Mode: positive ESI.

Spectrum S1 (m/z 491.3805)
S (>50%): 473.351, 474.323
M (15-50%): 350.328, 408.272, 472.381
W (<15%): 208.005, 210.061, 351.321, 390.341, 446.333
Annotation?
Ion formula probably C29H51N2O4+. This scan alone may not settle the call. Eluted at 2498 s.

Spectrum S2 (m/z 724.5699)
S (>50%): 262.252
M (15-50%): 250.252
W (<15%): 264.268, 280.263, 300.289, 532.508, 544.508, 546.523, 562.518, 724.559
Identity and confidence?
Tentatively the lipid HexCer 36:3;O2 (C42H77NO8, [M+H]+). Confidence 0.64. Eluted at 2498 s.
Assigned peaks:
- 250.252 C17H32N+
- 262.252 C18H32N+
- 264.268 C18H34N+
- 280.263 C18H34NO+
- 544.508 C36H66NO2+ (C6H12O6 lost)
- 546.523 C36H68NO2+ (C6H10O6 lost)

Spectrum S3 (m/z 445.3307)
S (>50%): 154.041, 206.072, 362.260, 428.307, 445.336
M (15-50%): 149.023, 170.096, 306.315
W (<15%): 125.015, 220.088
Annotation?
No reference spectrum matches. Ranked ion formulas (unconfirmed): C28H46ClN2+ 0.28. By mass alone: 170.096 C12H12N+. Eluted at 2502 s.

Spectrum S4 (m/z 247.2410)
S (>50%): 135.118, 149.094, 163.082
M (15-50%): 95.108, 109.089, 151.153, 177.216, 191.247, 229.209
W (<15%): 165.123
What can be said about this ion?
Ion formula C18H31+; adduct and structure open. This scan alone may not settle the call. Much of the strong signal is not assigned to this ion. Eluted at 2520 s.

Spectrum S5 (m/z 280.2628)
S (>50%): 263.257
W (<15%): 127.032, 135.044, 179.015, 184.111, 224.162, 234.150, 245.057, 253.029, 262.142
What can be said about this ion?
Ion formula C18H34NO+; adduct and structure open. This scan alone may not settle the call. Much of the strong signal is not assigned to this ion. Eluted at 2532 s.

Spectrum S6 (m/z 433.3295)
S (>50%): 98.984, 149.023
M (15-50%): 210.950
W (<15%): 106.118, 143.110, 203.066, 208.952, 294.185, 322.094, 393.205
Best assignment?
Ion formula probably C27H45O4+. Much of the strong signal is not assigned to this ion. Eluted at 2545 s.

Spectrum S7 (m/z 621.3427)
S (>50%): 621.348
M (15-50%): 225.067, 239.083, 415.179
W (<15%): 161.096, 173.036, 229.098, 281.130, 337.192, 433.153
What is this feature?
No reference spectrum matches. Ranked ion formulas (unconfirmed): C34H55O6P2+ 0.26. Eluted at 2549 s.

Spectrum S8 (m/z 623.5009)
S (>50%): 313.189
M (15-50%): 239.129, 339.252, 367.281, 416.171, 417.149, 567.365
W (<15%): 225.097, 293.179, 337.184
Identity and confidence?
Ion formula C41H67O4+; adduct and structure open. This scan alone may not settle the call. Eluted at 2555 s.

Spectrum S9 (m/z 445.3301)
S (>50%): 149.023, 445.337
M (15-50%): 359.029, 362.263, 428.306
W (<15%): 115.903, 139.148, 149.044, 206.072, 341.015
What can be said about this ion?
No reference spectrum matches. No formula scored well. Losses from the precursor: NH3 to 428.306. By mass alone: 139.148 C10H19+. Eluted at 2568 s.

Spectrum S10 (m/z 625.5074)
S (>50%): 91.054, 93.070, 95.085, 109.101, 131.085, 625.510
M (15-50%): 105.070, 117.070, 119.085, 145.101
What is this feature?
Ion formula probably C41H67O4+. Eluted at 2572 s.

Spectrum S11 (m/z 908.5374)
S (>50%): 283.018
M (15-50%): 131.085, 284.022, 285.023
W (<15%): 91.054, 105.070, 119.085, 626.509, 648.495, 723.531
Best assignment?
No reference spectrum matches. No formula scored well. By mass alone: 131.085 C10H11+, 119.085 C9H11+, 105.070 C8H9+, 91.054 C7H7+. Eluted at 2580 s.

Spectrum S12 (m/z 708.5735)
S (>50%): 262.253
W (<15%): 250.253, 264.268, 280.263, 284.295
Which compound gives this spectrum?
Likely the lipid HexCer 36:2;O2 (C42H79NO8, [M+H-H2O]+). Confidence 0.76. Eluted at 2613 s.
Assigned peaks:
- 250.253 C17H32N+
- 262.253 C18H32N+
- 264.268 C18H34N+
- 280.263 C18H34NO+

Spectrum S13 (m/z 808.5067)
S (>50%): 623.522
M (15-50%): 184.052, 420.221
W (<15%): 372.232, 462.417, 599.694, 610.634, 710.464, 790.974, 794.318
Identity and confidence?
Likely formula C44H74NO10P ([M+H]+, ion C44H75NO10P+). Likely class: Glycerophospholipids. This scan alone may not settle the call. Confidence 0.91. Eluted at 2669 s.
Assigned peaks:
- 372.232 C26H30NO+
- 623.522 C38H71O6+ (C6H4NO4P lost)

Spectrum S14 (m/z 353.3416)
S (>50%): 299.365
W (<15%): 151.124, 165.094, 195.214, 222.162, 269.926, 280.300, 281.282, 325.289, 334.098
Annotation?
Ion formula probably C23H45O2+. This scan alone may not settle the call. Much of the strong signal is not assigned to this ion. Eluted at 2676 s.

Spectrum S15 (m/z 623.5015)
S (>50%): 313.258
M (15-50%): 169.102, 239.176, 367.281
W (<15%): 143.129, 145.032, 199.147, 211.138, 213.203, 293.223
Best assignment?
Ion formula C41H67O4+; adduct and structure open. This scan alone may not settle the call. Much of the strong signal is not assigned to this ion. Eluted at 2683 s.

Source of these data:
Sample origin: Mus musculus
Acquired on: LTQ Orbitrap Velos
Preparation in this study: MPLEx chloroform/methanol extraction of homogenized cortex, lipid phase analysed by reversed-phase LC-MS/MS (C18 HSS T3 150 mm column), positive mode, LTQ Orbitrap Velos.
Strain: C57BL/6J
Treatment: wild-type West Nile virus
Extract: MPLEx chloroform/methanol, lipid phase
Time: 2 days
Method: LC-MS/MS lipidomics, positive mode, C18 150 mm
Material: brain cortex
Project: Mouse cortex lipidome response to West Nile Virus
